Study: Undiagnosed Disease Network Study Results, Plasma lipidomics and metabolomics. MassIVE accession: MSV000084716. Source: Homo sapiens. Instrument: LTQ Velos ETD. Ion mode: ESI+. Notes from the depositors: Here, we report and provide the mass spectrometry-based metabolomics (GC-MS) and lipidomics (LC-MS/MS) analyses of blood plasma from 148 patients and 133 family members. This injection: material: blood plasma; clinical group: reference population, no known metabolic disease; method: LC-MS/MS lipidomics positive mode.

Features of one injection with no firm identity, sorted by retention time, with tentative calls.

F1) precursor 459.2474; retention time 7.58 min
146.9819	25	C2H5NaO4P+
176.9926	1
313.2742	20	C19H37O3+
335.2564	1
415.2228	3	C19H37NaO6P+
459.2488	100	C21H41NaO7P+ (precursor)
[M+Na]+ of C21H41O7P; a weak lead is C=COP(=O)(O)OCC(O)COC(=O)CCCCCCCCCCCCCCC or something close to it. Likely class: Glycerophospholipids.
Candidates for C21H41O7P [M+Na]+, with the chance of each: C=COP(=O)(O)OCC(O)COC(=O)CCCCCCCCCCCCCCC 25%; CCCCCCCCCCCCCCCC(=O)OCC(O)COP1(=O)OCCO1 (in silico) 10%; none of these 65%

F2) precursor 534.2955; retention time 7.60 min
104.1069	100	C5H14NO+
475.2224	45	C21H41KO7P+
534.2950	13	C24H50KNO7P+ (precursor)
A weak lead: LPC 16:0, C24H50NO7P, [M+K]+.

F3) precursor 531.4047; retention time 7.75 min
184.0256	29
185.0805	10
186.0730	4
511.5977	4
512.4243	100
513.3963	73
Tentative composition C33H55O5+. This scan alone may not settle the call. Some main peaks are unassigned, so the spectrum may be mixed.

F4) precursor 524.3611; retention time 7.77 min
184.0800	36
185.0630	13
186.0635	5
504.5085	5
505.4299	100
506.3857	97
Tentative composition C26H53NO7P+. What was isolated is the M+2 isotope of that ion.

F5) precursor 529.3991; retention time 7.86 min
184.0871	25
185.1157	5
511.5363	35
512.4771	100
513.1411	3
Tentative composition C32H53N2O4+. This scan alone may not settle the call. Some main peaks are unassigned, so the spectrum may be mixed.

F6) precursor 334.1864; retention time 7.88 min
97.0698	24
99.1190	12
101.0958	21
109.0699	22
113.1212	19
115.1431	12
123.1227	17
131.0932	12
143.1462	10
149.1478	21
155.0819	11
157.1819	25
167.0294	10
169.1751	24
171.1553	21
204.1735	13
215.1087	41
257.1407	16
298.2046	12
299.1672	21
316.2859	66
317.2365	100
Tentative composition C15H28NO7+. This scan alone may not settle the call.

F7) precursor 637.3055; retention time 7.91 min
337.0242	7	C11H15O8P2+
393.0869	16	C15H23O8P2+
469.1186	4	C21H27O8P2+
525.1812	37	C25H35O8P2+
581.2433	100	C29H43O8P2+
637.3065	13	C33H51O8P2+ (precursor)
Tentative composition C33H51O8P2+. Another ion of the same compound would help confirm this.

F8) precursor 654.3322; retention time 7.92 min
135.9685	3
184.0733	7	C5H15NO4P+
260.9137	4
335.0809	4	C13H21O6P2+
337.0200	4
369.1821	37	C19H30O5P+
386.2751	3
388.6610	3
485.9456	4
525.1801	8	C25H35O8P2+
542.2056	7	C25H38NO8P2+
581.2429	83	C29H43O8P2+
597.5471	4
598.2703	72	C29H46NO8P2+
637.3055	71	C33H51O8P2+
654.3318	100	C33H54NO8P2+ (precursor)
Tentative composition C33H54NO8P2+. This scan alone may not settle the call.

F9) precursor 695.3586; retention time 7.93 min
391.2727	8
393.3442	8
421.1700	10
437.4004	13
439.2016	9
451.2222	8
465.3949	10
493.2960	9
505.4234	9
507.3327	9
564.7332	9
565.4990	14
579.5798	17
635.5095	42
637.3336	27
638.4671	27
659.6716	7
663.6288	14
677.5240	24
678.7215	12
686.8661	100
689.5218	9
Tentative composition C35H57N2O8P2+. Another ion of the same compound would help confirm this.

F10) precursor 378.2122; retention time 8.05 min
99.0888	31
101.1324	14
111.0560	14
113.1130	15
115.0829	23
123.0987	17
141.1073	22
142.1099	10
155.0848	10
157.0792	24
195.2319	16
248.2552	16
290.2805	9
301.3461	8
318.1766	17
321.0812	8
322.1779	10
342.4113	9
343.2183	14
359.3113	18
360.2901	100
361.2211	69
By mass alone: 111.0560 C5H7N2O+, 101.1324 C7H17+.

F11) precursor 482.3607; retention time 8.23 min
104.1070	100	C5H14NO+
125.0001	4	C2H6O4P+
184.0738	21	C5H15NO4P+
482.3610	61	C24H53NO6P+ (precursor)
Likely the lipid LPC O-16:0 (C24H52NO6P, [M+H]+).

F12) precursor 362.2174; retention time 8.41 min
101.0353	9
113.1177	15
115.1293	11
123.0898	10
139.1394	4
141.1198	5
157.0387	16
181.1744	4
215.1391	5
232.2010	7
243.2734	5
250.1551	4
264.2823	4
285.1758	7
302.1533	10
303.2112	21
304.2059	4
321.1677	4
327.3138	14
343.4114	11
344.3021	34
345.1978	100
Ion formula C17H32NO7+; adduct and structure open. This scan alone may not settle the call.

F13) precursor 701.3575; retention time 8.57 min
189.0315	5	C7H10O4P+
241.0630	13	C11H14O4P+
245.0942	21	C11H18O4P+
301.1570	3
371.1989	4
401.2093	100	C20H34O6P+
701.3587	8	C35H59O10P2+ (precursor)
Tentative composition C35H59O10P2+.

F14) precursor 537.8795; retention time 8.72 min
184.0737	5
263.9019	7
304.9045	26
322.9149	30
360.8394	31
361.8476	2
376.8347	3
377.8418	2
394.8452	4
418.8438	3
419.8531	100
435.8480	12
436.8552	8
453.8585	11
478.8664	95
Likely inorganic or metal-containing ion.

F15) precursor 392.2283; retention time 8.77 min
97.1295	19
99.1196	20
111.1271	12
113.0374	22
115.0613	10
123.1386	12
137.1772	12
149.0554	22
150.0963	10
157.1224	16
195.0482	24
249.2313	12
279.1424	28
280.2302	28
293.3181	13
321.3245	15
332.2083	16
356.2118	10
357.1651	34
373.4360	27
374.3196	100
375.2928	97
Tentative composition C18H34NO8+. This scan alone may not settle the call.
